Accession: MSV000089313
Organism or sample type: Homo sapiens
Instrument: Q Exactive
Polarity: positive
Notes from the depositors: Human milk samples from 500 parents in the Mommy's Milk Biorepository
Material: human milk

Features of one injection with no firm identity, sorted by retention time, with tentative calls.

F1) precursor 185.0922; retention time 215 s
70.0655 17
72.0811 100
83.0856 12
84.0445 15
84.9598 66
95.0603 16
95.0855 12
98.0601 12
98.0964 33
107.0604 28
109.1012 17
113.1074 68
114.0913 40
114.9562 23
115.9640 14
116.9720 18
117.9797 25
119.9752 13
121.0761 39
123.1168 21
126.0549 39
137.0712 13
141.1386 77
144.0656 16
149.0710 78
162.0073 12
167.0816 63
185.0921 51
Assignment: Likely formula C8H12N2O3 ([M+H]+, ion C8H13N2O3+).
Fragment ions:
  70.0655 C4H8N+
  72.0811 C4H10N+
  83.0856 C6H11+
  84.0445 C4H6NO+
  95.0603 C5H7N2+ loss of C3H6O3
  95.0855 C7H11+ loss of CH2N2O3
  98.0601 C5H8NO+ loss of C3H5NO2
  98.0964 C6H12N+ loss of C2HNO3
  107.0604 C6H7N2+ loss of C2H6O3
  113.1074 C6H13N2+ loss of C2O3
  114.0913 C6H12NO+ loss of C2HNO2
  121.0761 C7H9N2+ loss of CH2O2 + H2O
  126.0549 C6H8NO2+ loss of C2H5NO
  137.0712 C7H9N2O+ loss of CH4O2
  144.0656 C6H10NO3+ loss of C2H3N
  149.0710 C8H9N2O+ loss of 2 H2O
  167.0816 C8H11N2O2+ loss of H2O
  185.0921 C8H13N2O3+ (precursor)
Candidates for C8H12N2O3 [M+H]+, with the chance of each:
  4-pyrazin-2-ylbutane-1,2,3-triol, OCC(O)C(O)Cc1cnccn1 (18%)
  3-[3-(hydroxymethyl)pyrazin-2-yl]propane-1,2-diol, OCc1nccnc1CC(O)CO (3%)
  [5,6-bis(hydroxymethyl)-3-methylpyrazin-2-yl]methanol, Cc1nc(CO)c(CO)nc1CO (3%)
  something else (76%)

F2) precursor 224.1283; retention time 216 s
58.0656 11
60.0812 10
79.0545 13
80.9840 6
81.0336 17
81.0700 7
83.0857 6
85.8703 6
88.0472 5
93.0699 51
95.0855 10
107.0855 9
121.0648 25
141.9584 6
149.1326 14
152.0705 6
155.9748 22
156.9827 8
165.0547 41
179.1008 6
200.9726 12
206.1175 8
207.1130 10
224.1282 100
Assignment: Composition C12H18NO3+; not identified further. This scan alone may not settle the call.
Fragment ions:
  58.0656 C3H8N+
  60.0812 C3H10N+
  79.0545 C6H7+
  81.0336 C5H5O+
  81.0700 C6H9+
  83.0857 C6H11+
  93.0699 C7H9+
  95.0855 C7H11+
  107.0855 C8H11+
  121.0648 C8H9O+
  149.1326 C11H17+ loss of CHNO3
  152.0705 C8H10NO2+ loss of C4H8O
  165.0547 C9H9O3+ loss of C3H9N
  206.1175 C12H16NO2+ loss of H2O
  224.1282 C12H18NO3+ (precursor)

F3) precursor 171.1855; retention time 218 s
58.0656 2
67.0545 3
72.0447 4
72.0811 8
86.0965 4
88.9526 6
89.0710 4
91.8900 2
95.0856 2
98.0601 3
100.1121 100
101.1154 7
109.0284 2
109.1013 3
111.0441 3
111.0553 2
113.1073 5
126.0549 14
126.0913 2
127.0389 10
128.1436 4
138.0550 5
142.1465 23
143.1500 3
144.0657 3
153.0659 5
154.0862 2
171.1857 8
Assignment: Likely formula C10H22N2 ([M+H]+, ion C10H23N2+).
Fragment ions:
  72.0811 C4H10N+ loss of C6H13N
  100.1121 C6H14N+ loss of C4H9N
  113.1073 C6H13N2+ loss of C4H10
  128.1436 C8H18N+ loss of C2H5N
  171.1857 C10H23N2+ (precursor)

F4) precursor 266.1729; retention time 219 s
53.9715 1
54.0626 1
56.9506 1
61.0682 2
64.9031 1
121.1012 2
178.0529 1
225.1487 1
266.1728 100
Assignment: Best ion formula, uncertain: C13H25NNaO3+. Another ion of the same compound would help confirm this.

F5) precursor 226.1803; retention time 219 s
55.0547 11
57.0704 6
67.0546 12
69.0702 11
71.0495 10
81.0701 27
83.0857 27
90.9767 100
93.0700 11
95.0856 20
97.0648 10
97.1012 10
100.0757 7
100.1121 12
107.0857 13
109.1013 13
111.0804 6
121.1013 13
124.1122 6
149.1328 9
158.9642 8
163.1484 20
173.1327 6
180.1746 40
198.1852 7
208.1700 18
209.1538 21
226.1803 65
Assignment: Best ion formula, uncertain: C13H24NO2+.
Fragment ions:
  55.0547 C4H7+
  57.0704 C4H9+
  67.0546 C5H7+
  69.0702 C5H9+
  71.0495 C4H7O+
  81.0701 C6H9+
  83.0857 C6H11+
  93.0700 C7H9+
  95.0856 C7H11+
  97.0648 C6H9O+
  97.1012 C7H13+
  100.0757 C5H10NO+
  100.1121 C6H14N+
  107.0857 C8H11+
  109.1013 C8H13+
  111.0804 C7H11O+
  121.1013 C9H13+
  124.1122 C8H14N+
  149.1328 C11H17+ loss of C2H7NO2
  163.1484 C12H19+ loss of CH5NO2
  173.1327 C13H17+ loss of 2 H2O + NH3
  180.1746 C12H22N+ loss of CH2O2
  198.1852 C12H24NO+ loss of CO
  208.1700 C13H22NO+ loss of H2O
  209.1538 C13H21O2+ loss of NH3
  226.1803 C13H24NO2+ (precursor)

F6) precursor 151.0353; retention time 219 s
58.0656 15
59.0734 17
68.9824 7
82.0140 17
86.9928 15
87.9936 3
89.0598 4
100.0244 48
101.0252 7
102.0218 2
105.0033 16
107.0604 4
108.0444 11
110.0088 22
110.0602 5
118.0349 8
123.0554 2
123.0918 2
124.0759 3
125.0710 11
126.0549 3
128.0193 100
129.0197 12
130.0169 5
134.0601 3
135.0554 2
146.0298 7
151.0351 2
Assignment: Reads as magnesium adduct ion (MgC5H7N2O2+). This scan alone may not settle the call.

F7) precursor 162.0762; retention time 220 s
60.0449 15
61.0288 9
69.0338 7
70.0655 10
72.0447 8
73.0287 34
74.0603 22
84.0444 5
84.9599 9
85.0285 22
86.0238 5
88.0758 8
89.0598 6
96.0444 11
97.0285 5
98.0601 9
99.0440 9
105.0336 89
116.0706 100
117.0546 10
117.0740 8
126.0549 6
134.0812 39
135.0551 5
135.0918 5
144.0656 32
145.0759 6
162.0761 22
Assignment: Likely formula C6H11NO4 ([M+H]+, ion C6H12NO4+).
Fragment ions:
  60.0449 C2H6NO+
  61.0288 C2H5O2+
  69.0338 C4H5O+ loss of C2H7NO3
  70.0655 C4H8N+ loss of C2H4O4
  72.0447 C3H6NO+ loss of C3H6O3
  73.0287 C3H5O2+ loss of C3H7NO2
  74.0603 C3H8NO+ loss of C3H4O3
  84.0444 C4H6NO+ loss of C2H6O3
  85.0285 C4H5O2+ loss of C2H7NO2
  86.0238 C3H4NO2+ loss of C3H8O2
  88.0758 C4H10NO+ loss of C2H2O3
  89.0598 C4H9O2+ loss of C2H3NO2
  96.0444 C5H6NO+ loss of CH6O3
  97.0285 C5H5O2+ loss of CH7NO2
  98.0601 C5H8NO+ loss of CH2O2 + H2O
  99.0440 C5H7O2+ loss of CH5NO2
  116.0706 C5H10NO2+ loss of CH2O2
  117.0546 C5H9O3+ loss of CH3NO
  126.0549 C6H8NO2+ loss of 2 H2O
  134.0812 C5H12NO3+ loss of CO
  144.0656 C6H10NO3+ loss of H2O
  162.0761 C6H12NO4+ (precursor)

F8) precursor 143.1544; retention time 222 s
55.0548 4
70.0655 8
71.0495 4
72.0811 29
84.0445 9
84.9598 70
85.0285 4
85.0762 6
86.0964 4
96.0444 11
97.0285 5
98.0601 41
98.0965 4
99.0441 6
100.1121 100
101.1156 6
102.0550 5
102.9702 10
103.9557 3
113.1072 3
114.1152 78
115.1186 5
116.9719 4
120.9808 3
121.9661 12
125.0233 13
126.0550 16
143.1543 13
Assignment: Likely formula C8H18N2 ([M+H]+, ion C8H19N2+).
Fragment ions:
  70.0655 C4H8N+ loss of C4H11N
  72.0811 C4H10N+ loss of C4H9N
  85.0762 C4H9N2+ loss of C4H10
  98.0965 C6H12N+ loss of C2H7N
  100.1121 C6H14N+ loss of C2H5N
  143.1543 C8H19N2+ (precursor)

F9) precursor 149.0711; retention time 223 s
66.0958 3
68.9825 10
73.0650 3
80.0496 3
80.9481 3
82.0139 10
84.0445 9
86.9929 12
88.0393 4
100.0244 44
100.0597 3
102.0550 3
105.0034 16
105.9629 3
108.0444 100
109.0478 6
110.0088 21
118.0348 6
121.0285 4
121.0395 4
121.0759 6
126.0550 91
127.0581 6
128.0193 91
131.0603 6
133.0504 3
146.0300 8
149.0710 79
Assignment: Best ion formula, uncertain: C8H9N2O+. Much of the strong signal is not assigned to this ion.

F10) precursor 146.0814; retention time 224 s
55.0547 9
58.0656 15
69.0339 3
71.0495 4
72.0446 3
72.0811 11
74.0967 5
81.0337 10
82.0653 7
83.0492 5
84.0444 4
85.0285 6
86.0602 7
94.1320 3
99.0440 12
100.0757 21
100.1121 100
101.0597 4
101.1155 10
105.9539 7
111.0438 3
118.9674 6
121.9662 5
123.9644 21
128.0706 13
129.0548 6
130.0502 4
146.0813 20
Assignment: Best ion formula, uncertain: C6H12NO3+.

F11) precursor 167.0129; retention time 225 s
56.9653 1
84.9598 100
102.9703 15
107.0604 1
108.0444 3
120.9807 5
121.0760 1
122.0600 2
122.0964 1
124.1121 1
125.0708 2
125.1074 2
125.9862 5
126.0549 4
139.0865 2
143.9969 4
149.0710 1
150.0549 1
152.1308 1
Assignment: Reads as inorganic or metal-containing ion.

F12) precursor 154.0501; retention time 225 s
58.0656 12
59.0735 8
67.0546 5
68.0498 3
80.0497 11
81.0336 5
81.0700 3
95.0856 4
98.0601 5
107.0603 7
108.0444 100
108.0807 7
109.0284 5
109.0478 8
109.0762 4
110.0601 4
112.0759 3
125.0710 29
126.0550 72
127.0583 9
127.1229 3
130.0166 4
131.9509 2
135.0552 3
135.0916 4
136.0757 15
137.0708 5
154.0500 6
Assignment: Likely formula C7H7NO3 ([M+H]+, ion C7H8NO3+).
Fragment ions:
  67.0546 C5H7+ loss of C2HNO3
  80.0497 C5H6N+ loss of C2H2O3
  81.0336 C5H5O+ loss of C2H3NO2
  98.0601 C5H8NO+ loss of C2O2
  108.0444 C6H6NO+ loss of CH2O2
  109.0284 C6H5O2+ loss of CH3NO
  126.0550 C6H8NO2+ loss of CO
  154.0500 C7H8NO3+ (precursor)

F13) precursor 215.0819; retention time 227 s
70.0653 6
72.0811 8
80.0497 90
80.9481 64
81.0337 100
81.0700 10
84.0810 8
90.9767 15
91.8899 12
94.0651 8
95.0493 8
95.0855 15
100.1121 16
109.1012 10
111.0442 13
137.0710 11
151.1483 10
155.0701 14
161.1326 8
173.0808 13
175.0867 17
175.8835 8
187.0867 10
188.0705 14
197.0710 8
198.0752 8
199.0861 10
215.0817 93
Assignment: Composition C12H11N2O2+; not identified further. This scan alone may not settle the call.
Fragment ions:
  80.0497 C5H6N+
  81.0337 C5H5O+
  94.0651 C6H8N+
  95.0493 C6H7O+
  111.0442 C6H7O2+
  187.0867 C11H11N2O+ loss of CO
  188.0705 C11H10NO2+ loss of HCN
  197.0710 C12H9N2O+ loss of H2O
  215.0817 C12H11N2O2+ (precursor)

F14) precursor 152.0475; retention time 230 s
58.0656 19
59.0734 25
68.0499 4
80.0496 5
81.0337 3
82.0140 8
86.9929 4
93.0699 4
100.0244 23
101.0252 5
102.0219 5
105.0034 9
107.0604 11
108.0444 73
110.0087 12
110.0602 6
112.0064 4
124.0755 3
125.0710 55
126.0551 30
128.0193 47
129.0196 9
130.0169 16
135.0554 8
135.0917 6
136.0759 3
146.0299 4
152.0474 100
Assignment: Fragments with one fitting formula: 108.0444 C6H6NO+, 80.0496 C5H6N+, 58.0656 C3H8N+. No confident formula. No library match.

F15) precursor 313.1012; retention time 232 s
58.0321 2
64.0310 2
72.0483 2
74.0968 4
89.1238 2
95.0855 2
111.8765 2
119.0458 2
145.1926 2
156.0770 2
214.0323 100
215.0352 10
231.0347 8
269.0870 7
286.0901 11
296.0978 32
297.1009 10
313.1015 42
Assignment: Best ion formula, uncertain: C17H17N2O2S+.
Fragment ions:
  214.0323 C12H8NOS+ loss of C5H9NO
  286.0901 C16H16NO2S+ loss of HCN
  296.0978 C17H16N2OS+•
  313.1015 C17H17N2O2S+ (precursor)

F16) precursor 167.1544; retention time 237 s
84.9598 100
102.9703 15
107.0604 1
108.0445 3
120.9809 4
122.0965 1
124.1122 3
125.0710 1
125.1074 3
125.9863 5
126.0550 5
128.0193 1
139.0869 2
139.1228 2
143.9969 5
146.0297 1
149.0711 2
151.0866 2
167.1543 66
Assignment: Best ion formula, uncertain: C10H19N2+. Another ion of the same compound would help confirm this. Much of the strong signal is not assigned to this ion.

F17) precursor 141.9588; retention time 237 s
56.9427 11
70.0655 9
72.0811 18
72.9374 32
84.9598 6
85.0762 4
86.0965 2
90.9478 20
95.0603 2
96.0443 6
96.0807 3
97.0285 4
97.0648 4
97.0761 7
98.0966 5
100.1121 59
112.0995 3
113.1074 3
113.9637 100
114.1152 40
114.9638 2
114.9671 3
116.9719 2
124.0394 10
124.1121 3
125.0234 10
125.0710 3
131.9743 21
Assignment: Reads as inorganic or metal-containing ion.

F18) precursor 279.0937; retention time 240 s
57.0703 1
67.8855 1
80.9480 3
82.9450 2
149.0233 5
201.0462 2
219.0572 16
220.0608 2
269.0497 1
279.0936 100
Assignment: Best ion formula, uncertain: C18H16OP+.

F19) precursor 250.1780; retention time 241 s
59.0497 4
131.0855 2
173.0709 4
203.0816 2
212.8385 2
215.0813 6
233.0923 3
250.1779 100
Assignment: Composition C13H25NNaO2+; not identified further. Another ion of the same compound would help confirm this.
